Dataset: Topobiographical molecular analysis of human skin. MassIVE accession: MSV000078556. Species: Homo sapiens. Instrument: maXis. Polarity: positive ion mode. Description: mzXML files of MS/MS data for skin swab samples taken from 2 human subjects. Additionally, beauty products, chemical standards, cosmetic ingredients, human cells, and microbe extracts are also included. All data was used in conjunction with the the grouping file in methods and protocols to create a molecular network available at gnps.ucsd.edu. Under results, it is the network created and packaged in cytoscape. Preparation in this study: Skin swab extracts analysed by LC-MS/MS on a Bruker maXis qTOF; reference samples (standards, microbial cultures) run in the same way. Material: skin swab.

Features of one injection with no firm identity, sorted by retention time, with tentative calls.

{"id": 1, "precMz": 360.1773, "rtSec": 3, "peaks": [[105.0327, 305, "C7H5O+"], [163.0736, 999, "C10H11O2+"], [164.0765, 162], [343.1477, 65]]}
Annotation: Likely Di(propylene glycol) dibenzoate, CC(COCC(C)OC(=O)c1ccccc1)OC(=O)c1ccccc1 or a close isomer (C20H22O5, [M+NH4]+). Estimated probability 0.82.
Ranked candidates for C20H22O5 [M+NH4]+: Di(propylene glycol) dibenzoate, CC(COCC(C)OC(=O)c1ccccc1)OC(=O)c1ccccc1 0.31; 2-(2-benzoyloxypropoxy)propyl benzoate, CC(COC(=O)c1ccccc1)OCC(C)OC(=O)c1ccccc1 0.14; 2-(1-benzoyloxypropan-2-yloxy)propyl benzoate, CC(COC(=O)c1ccccc1)OC(C)COC(=O)c1ccccc1 0.06; 3-(3-benzoyloxypropoxy)propyl benzoate, O=C(OCCCOCCCOC(=O)c1ccccc1)c1ccccc1 0.04; not listed 0.45

{"id": 2, "precMz": 360.1767, "rtSec": 10, "peaks": [[105.0323, 248, "C7H5O+"], [106.0363, 56], [163.0743, 999, "C10H11O2+"], [164.0762, 139], [343.1542, 77, "C20H23O5+ (NH3 lost)"], [344.1487, 41, "C19H22NO5+ (CH4 lost)"]]}
Annotation: Likely Di(propylene glycol) dibenzoate, CC(COCC(C)OC(=O)c1ccccc1)OC(=O)c1ccccc1 or a close isomer (C20H22O5, [M+NH4]+). Estimated probability 0.81.
Ranked candidates for C20H22O5 [M+NH4]+: Di(propylene glycol) dibenzoate, CC(COCC(C)OC(=O)c1ccccc1)OC(=O)c1ccccc1 0.31; 2-(2-benzoyloxypropoxy)propyl benzoate, CC(COC(=O)c1ccccc1)OCC(C)OC(=O)c1ccccc1 0.14; 2-(1-benzoyloxypropan-2-yloxy)propyl benzoate, CC(COC(=O)c1ccccc1)OC(C)COC(=O)c1ccccc1 0.06; 3-(3-benzoyloxypropoxy)propyl benzoate, O=C(OCCCOCCCOC(=O)c1ccccc1)c1ccccc1 0.04; not listed 0.45

{"id": 3, "precMz": 268.1011, "rtSec": 24, "peaks": [[119.0334, 34], [136.0611, 847, "C5H6N5+ protonated adenine"], [137.0630, 75], [268.1031, 999, "precursor"]]}
Annotation: [M+H]+ of C10H13N5O4, probably Adenosine, Nc1ncnc2c1ncn2C1OC(CO)C(O)C1O. Estimated probability 0.75.
Ranked candidates for C10H13N5O4 [M+H]+: Adenosine, Nc1ncnc2c1ncn2C1OC(CO)C(O)C1O 0.75; not listed 0.25

{"id": 4, "precMz": 332.1470, "rtSec": 27, "peaks": [[105.0325, 323, "C7H5O+"], [137.0359, 42], [149.0589, 999, "C9H9O2+"], [150.0617, 142], [313.2679, 41], [315.1186, 45, "C18H19O5+ (NH3 lost)"], [316.1211, 50]]}
Annotation: [M+NH4]+ of C18H18O5; a weak lead is Diethylene glycol dibenzoate, O=C(OCCOCCOC(=O)c1ccccc1)c1ccccc1 or something close to it. Estimated probability 0.54.
Ranked candidates for C18H18O5 [M+NH4]+: Diethylene glycol dibenzoate, O=C(OCCOCCOC(=O)c1ccccc1)c1ccccc1 0.44; not listed 0.56

{"id": 5, "precMz": 332.1444, "rtSec": 28, "peaks": [[105.0331, 258, "C7H5O+"], [149.0589, 999, "C9H9O2+"], [150.0622, 283], [162.0408, 44], [315.1176, 77, "C18H19O5+ (NH3 lost)"]]}
Annotation: [M+NH4]+ of C18H18O5; a weak lead is Diethylene glycol dibenzoate, O=C(OCCOCCOC(=O)c1ccccc1)c1ccccc1 or something close to it. Estimated probability 0.54.
Ranked candidates for C18H18O5 [M+NH4]+: Diethylene glycol dibenzoate, O=C(OCCOCCOC(=O)c1ccccc1)c1ccccc1 0.45; not listed 0.55

{"id": 6, "precMz": 227.0885, "rtSec": 31, "peaks": [[106.0408, 81], [123.0453, 116], [123.0765, 94], [149.0587, 312, "C9H9O2+ (C2H6O3 lost)"], [151.0367, 100, "C8H7O3+ (C3H8O2 lost)"], [152.0426, 94], [167.0685, 999, "C9H11O3+ (C2H4O2 lost)"], [168.0719, 102], [177.0547, 390, "C10H9O3+ (CH6O2 lost)"], [178.0559, 131], [195.0616, 118], [208.1429, 83], [209.0802, 552, "C11H13O4+ (H2O lost)"], [210.0816, 89], [211.0977, 107], [225.0852, 155], [225.1064, 113], [227.0902, 358]]}
Annotation: Best ion formula, uncertain: C11H15O5+. Estimated probability 0.58.
Ranked candidates for C11H14O5 [M+H]+: 1-(4-hydroxy-2,6-dimethoxyphenyl)-2-methoxyethanone, COCC(=O)c1c(OC)cc(O)cc1OC 0.19; not listed 0.81

{"id": 7, "precMz": 343.1511, "rtSec": 69, "peaks": [[105.0332, 389, "C7H5O+"], [106.0357, 79], [123.0411, 47], [135.0831, 54], [137.0567, 61], [163.0738, 999, "C10H11O2+"], [164.0755, 211], [171.0611, 45], [189.0168, 52], [198.0410, 54], [209.0828, 45], [213.0137, 47], [213.0572, 54], [222.0061, 52], [223.1332, 52, "C13H19O3+"], [264.0920, 59], [296.0399, 56], [309.2059, 47]]}
Annotation: [M+H]+ of C20H22O5; best candidate, uncertain: Di(propylene glycol) dibenzoate, CC(COCC(C)OC(=O)c1ccccc1)OC(=O)c1ccccc1. This scan alone may not settle the call. Estimated probability 0.52.
Ranked candidates for C20H22O5 [M+H]+: Di(propylene glycol) dibenzoate, CC(COCC(C)OC(=O)c1ccccc1)OC(=O)c1ccccc1 0.52; 2-(2-benzoyloxypropoxy)propyl benzoate, CC(COC(=O)c1ccccc1)OCC(C)OC(=O)c1ccccc1 0.16; 3-(3-benzoyloxypropoxy)propyl benzoate, O=C(OCCCOCCCOC(=O)c1ccccc1)c1ccccc1 0.05; 2-(1-benzoyloxypropan-2-yloxy)propyl benzoate, CC(COC(=O)c1ccccc1)OC(C)COC(=O)c1ccccc1 0.05; not listed 0.22

{"id": 8, "precMz": 315.1265, "rtSec": 85, "peaks": [[97.0637, 57, "C6H9O+"], [105.0333, 321, "C7H5O+ benzoyl"], [106.0347, 66], [149.0588, 999, "C9H9O2+"], [150.0629, 158], [154.9947, 69], [180.0883, 57], [183.0960, 172], [183.1561, 60], [208.0375, 66], [212.1034, 60], [223.0588, 60, "C11H11O5+ (C7H8 lost)"], [243.0340, 72], [248.9743, 75], [251.0396, 57], [272.2571, 57], [279.2262, 72], [313.1618, 63]]}
Annotation: [M+H]+ of C18H18O5, probably Diethylene glycol dibenzoate, O=C(OCCOCCOC(=O)c1ccccc1)c1ccccc1. Estimated probability 0.83.
Ranked candidates for C18H18O5 [M+H]+: Diethylene glycol dibenzoate, O=C(OCCOCCOC(=O)c1ccccc1)c1ccccc1 0.83; not listed 0.17
